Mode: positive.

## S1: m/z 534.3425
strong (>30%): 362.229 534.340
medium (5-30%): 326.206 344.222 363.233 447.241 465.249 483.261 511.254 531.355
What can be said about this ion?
Tentative formulas, best first: C27H52NO7S+ 0.11. Elutes at 4.9 min.

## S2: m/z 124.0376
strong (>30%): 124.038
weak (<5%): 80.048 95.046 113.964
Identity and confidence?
Best ion formula, uncertain: C6H6NO2+. This scan alone may not settle the call. Elutes at 4.6 min.

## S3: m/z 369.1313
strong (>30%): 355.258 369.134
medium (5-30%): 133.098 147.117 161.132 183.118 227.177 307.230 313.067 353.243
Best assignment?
Best ion formula, uncertain: C16H26NaO6S+. Another ion of the same compound would help confirm this. Elutes at 4.9 min.

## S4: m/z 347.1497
strong (>30%): 165.089 [C10H13O2+] 245.081 [C11H17O4S+] 301.143 [C15H25O4S+ (CH2O2 lost)]
medium (5-30%): 137.092 193.088 [C8H17O3S+] 246.081 247.082 295.226 302.149 347.148 [C16H27O6S+ (precursor)]
What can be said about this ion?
C16H27O6S+; most likely C16H26O6S as [M+H]+. No structure assigned. (p = 0.80). Elutes at 4.9 min.

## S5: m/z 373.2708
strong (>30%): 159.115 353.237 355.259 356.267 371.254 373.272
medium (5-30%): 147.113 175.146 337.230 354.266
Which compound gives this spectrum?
Best ion formula, uncertain: C24H37O3+. Elutes at 4.6 min.

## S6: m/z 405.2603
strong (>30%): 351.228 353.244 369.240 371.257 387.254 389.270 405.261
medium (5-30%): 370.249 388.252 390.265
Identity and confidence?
Composition C24H37O5+; not identified further. This scan alone may not settle the call. Elutes at 4.6 min.

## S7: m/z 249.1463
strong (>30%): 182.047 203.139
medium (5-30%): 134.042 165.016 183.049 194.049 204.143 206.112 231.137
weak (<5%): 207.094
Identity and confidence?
Best ion formula, uncertain: C15H21O3+. This scan alone may not settle the call. Some main peaks are unassigned, so the spectrum may be mixed. Elutes at 4.5 min.

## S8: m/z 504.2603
strong (>30%): 371.256 [C21H39O3S+] 424.303 [C24H42NO5+ (SO3 lost)]
medium (5-30%): 335.233 353.242 372.258 389.269 [C21H41O4S+] 406.294 [C24H40NO4+ (H2O4S lost)] 411.249 [C23H39O4S+ (CH3NO4 lost)] 425.306 504.257 [C24H42NO8S+ (precursor)]
Which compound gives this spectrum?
Best ion formula, uncertain: C24H42NO8S+. This scan alone may not settle the call. (p = 0.73). Elutes at 4.6 min.

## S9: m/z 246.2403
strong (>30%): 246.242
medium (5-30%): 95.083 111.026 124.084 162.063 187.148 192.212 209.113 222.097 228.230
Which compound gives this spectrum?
Composition C14H32NO2+; not identified further. This scan alone may not settle the call. Elutes at 4.6 min.

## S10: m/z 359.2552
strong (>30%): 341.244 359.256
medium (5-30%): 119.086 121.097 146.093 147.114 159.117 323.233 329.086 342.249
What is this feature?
Best ion formula, uncertain: C23H35O3+. Elutes at 4.5 min.

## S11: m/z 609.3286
strong (>30%): 180.099 [C10H14NO2+] 303.168 [C17H23N2O3+] 484.244 609.324 [C33H45N4O7+ (precursor)]
medium (5-30%): 124.073 181.105 287.137 [C16H19N2O3+] 304.173 305.177 [C12H25N4O5+] 485.241 [C30H33N2O4+]
Annotation?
C33H45N4O7+; most likely C33H44N4O7 as [M+H]+. No structure assigned. Class: Tetrapyrroles and derivatives. (p = 0.82). Elutes at 4.7 min.
Possible structures for C33H44N4O7 [M+H]+ (probability): CCC1=C(C)C(Cc2[nH]c(Cc3[nH]c(CC4NC(=O)C(C)=C4CCO)c(C)c3CCC(=O)O)c(CCC(=O)O)c2C)NC1=O 30%; CC=C1C(=O)NC(Cc2[nH]c(Cc3[nH]c(=CC4NC(=O)C(C)C4CC)c(=CO)c3CCC(=O)O)c(CCC(=O)O)c2C)C1C 4%; CCC1C(=O)NC(Cc2[nH]c(Cc3[nH]c(C=C4NC(=O)C(C)C4CC)c(C)c3CCC(=O)O)c(CCC(=O)O)c2C)C1=CO 4%; not listed 62%

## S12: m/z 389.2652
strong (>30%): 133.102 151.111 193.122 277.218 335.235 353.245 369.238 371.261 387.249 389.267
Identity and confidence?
Best ion formula, uncertain: C24H37O4+. Elutes at 4.6 min.

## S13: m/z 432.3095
strong (>30%): 159.115 [C12H15+] 337.252 [C24H33O+ (C2H9NO3 lost)] 355.261 [C24H35O2+ (C2H7NO2 lost)] 373.275
medium (5-30%): 175.146 [C13H19+] 199.145 [C15H19+] 338.255 356.263 374.278 391.284 [C24H39O4+ (C2H3N lost)]
What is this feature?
Best ion formula, uncertain: C26H42NO4+. (p = 0.78). Elutes at 4.9 min.

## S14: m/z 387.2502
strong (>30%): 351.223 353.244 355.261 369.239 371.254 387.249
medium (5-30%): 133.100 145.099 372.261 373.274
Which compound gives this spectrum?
Best ion formula, uncertain: C24H35O4+. May be an in-source fragment. Elutes at 4.7 min.

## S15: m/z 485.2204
strong (>30%): 359.157 369.240 [C21H37O3S+]
medium (5-30%): 209.130 [C16H17+] 227.143 [C13H23OS+] 299.196 [C20H27O2+] 351.232 370.246 464.298 465.285 483.252
Annotation?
Best ion formula, uncertain: C24H37O8S+. This scan alone may not settle the call. (p = 0.78). Elutes at 4.6 min.

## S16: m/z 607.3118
strong (>30%): 180.100 [C10H14NO2+] 303.169
medium (5-30%): 86.096 [C5H12N+] 120.076 [C3H10N3O2+] 181.102 182.080 [C9H12NO3+] 301.153 604.322 604.392 607.311 [C33H43N4O7+ (precursor)]
Which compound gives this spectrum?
C33H43N4O7+; most likely C33H42N4O7 as [M+H]+. No structure assigned. Class: Tetrapyrroles and derivatives. (p = 0.73). Elutes at 4.4 min.

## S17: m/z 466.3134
strong (>30%): 145.099 [C11H13+] 159.118 430.293 [C26H40NO4+ (2 H2O lost)] 464.273
medium (5-30%): 76.039 [C2H6NO2+] 147.109 213.163 [C16H21+] 412.288 431.297 446.293
Which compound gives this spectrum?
Best ion formula, uncertain: C26H44NO6+. Class: Steroids and steroid derivatives. (p = 0.86). Elutes at 4.5 min.

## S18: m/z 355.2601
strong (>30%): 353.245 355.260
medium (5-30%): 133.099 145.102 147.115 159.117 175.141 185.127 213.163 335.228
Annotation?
Composition C24H35O2+; not identified further. This scan alone may not settle the call. Elutes at 4.7 min.

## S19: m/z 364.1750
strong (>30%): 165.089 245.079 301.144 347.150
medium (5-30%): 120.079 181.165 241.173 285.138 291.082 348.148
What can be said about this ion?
Best ion formula, uncertain: C19H26NO6+. Elutes at 4.9 min.

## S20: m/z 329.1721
strong (>30%): 237.162 [C18H21+ (C2H4O4 lost)] 283.166 [C19H23O2+ (CH2O2 lost)]
medium (5-30%): 167.105 [C10H15O2+] 169.142 181.098 [C14H13+] 227.103 [C15H15O2+] 284.164 285.170 294.211 311.298
What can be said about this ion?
Best ion formula, uncertain: C20H25O4+. (p = 0.83). Elutes at 4.9 min.

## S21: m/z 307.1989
strong (>30%): 182.117 [C10H16NO2+] 307.198 [C17H27N2O3+ (precursor)]
medium (5-30%): 122.096 [C8H12N+] 123.099 126.091 [C7H12NO+] 164.109 180.096 247.175 289.186 [C17H25N2O2+ (H2O lost)] 305.169
What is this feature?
C17H27N2O3+; most likely C17H26N2O3 as [M+H]+. No structure assigned. (p = 0.75). Elutes at 4.4 min.

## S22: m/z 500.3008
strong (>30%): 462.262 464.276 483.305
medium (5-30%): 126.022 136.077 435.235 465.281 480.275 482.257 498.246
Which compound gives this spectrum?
Best ion formula, uncertain: C26H46NO6S+. Elutes at 4.6 min.

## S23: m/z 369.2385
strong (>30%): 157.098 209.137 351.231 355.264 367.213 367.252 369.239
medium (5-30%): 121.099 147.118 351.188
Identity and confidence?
Composition C24H33O3+; not identified further. May be an in-source fragment. Some main peaks are unassigned, so the spectrum may be mixed. Elutes at 4.6 min.

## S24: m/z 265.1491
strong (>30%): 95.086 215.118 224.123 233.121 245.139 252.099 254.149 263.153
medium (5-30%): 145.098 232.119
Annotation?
Mass differences fit CH4O to 233.121. By mass alone: 95.086 C7H11+. Elutes at 4.9 min.

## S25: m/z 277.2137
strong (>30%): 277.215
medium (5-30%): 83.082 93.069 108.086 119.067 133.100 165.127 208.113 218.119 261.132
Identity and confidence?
Best ion formula, uncertain: C18H29O2+. This scan alone may not settle the call. Elutes at 4.5 min.

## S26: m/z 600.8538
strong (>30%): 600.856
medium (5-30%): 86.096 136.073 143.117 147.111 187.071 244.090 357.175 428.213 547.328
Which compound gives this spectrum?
By mass alone: 86.096 C5H12N+. Commonly read as 86.096 (leucine or isoleucine immonium), though other structures fit. Elutes at 4.5 min.

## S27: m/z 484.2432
strong (>30%): 359.158 369.240 [C24H33O3+] 484.243 [C26H34N3O6+ (precursor)]
medium (5-30%): 180.099 [C10H14NO2+] 209.131 [C16H17+] 271.142 [C16H19N2O2+] 331.163 [C18H23N2O4+] 351.230 [C24H31O2+] 360.160 370.249 [C22H32N3O2+]
Best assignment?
C26H34N3O6+; most likely C26H33N3O6 as [M+H]+. No structure assigned. This scan alone may not settle the call. (p = 0.72). Elutes at 4.5 min.

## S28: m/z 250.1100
strong (>30%): 182.047 [C6H8N5S+ (C5H8 lost)] 250.111 [C11H16N5S+ (precursor)]
medium (5-30%): 134.045 [C5H4N5+] 203.142 204.143 231.139
weak (<5%): 159.120 163.110 165.024 183.046
Which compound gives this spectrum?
Tentatively N-(3-methylbut-2-enyl)-2-methylsulfanyl-7H-purin-6-amine, CSc1nc(NCC=C(C)C)c2[nH]cnc2n1 (C11H15N5S, [M+H]+). This scan alone may not settle the call. (p = 0.51). Elutes at 4.5 min.
Possible structures for C11H15N5S [M+H]+ (probability): N-(3-methylbut-2-enyl)-2-methylsulfanyl-7H-purin-6-amine, CSc1nc(NCC=C(C)C)c2[nH]cnc2n1 51%; not listed 49%

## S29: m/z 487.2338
strong (>30%): 371.255 [C21H39O3S+]
medium (5-30%): 335.236 [C21H35OS+] 353.245 [C21H37O2S+] 372.260 389.265 [C24H37O4+ (H2O4S lost)]
weak (<5%): 145.098 173.129 211.144 354.247 373.261
Which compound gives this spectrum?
C24H39O8S+; most likely C24H38O8S as [M+H]+. No structure assigned. Class: Steroids and steroid derivatives. (p = 0.79). Elutes at 4.6 min.
Possible structures for C24H38O8S [M+H]+ (probability): CC(CCC(=O)O)C1CCC2C3C(OS(=O)(=O)O)CC4CC(=O)CCC4(C)C3CC(O)C12C 32%; CC(CCC(=O)O)C1CCC2C3C(O)CC4CC(=O)CCC4(C)C3CC(OS(=O)(=O)O)C12C (in silico) 4%; CC(CCC(=O)O)C1CCC2C3C(O)C=C4CC(OS(=O)(=O)O)CCC4(C)C3CC(O)C12C (in silico) 3%; not listed 61%

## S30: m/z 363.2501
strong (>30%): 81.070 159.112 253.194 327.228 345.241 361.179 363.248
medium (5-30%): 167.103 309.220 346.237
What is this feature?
Best ion formula, uncertain: C22H35O4+. Elutes at 4.5 min.

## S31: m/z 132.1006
strong (>30%): 132.100 [C6H14NO2+ (precursor)]
medium (5-30%): 86.095 [C5H12N+ (CH2O2 lost)] 100.012 123.076
weak (<5%): 113.971
Which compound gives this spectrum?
C6H14NO2+; most likely C6H13NO2 as [M+H]+. No structure assigned. Class: Carboxylic acids and derivatives. (p = 0.87). Elutes at 4.4 min.
Possible structures for C6H13NO2 [M+H]+ (probability): Isoleucine, CCC(C)C(N)C(=O)O 27%; Leucine, CC(C)CC(N)C(=O)O 4%; not listed 69%

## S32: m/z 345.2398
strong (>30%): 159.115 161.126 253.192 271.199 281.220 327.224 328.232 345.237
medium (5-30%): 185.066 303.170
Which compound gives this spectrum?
Composition C22H33O3+; not identified further. This scan alone may not settle the call. Some main peaks are unassigned, so the spectrum may be mixed. Elutes at 4.4 min.

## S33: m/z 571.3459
strong (>30%): 355.259 373.271 [C24H37O3+] 391.283 [C24H39O4+]
medium (5-30%): 133.099 [C10H13+] 135.113 337.247 338.257 356.263 374.273 375.285 [C24H39O3+]
Identity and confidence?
C30H51O10+; most likely C30H50O10 as [M+H]+. No structure assigned. This scan alone may not settle the call. (p = 0.74). Elutes at 4.6 min.
Possible structures for C30H50O10 [M+H]+ (probability): CC(CCC(=O)O)C1CCC2C3C(O)CC4CC(OC5OC(CO)C(O)C(O)C5O)CCC4(C)C3CC(O)C12C 11%; CC(CCC(=O)O)C1CCC2C3C(O)C(O)C4CC(OC5OC(CO)C(O)C(O)C5O)CCC4(C)C3CCC12C 7%; not listed 82%

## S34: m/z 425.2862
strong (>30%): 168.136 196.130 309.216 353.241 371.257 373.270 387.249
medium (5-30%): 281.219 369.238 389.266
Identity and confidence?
Best ion formula, uncertain: C24H41O6+. This scan alone may not settle the call. Elutes at 4.7 min.

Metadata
Source: Mus musculus
MS platform: maXis
Preparation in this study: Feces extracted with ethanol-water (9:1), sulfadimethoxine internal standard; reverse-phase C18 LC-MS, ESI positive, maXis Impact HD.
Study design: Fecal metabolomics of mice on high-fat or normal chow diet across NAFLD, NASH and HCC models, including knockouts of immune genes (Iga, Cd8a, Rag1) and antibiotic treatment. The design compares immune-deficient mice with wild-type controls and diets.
Run details: extract: ethanol-water (9:1); antibiotics: none; method: reverse phase C18, ESI positive, maXis Impact HD; genotype: wild type; material: feces; health: obese only; treatment: high-fat diet; time: 6 months; strain: C57Bl/6
Study: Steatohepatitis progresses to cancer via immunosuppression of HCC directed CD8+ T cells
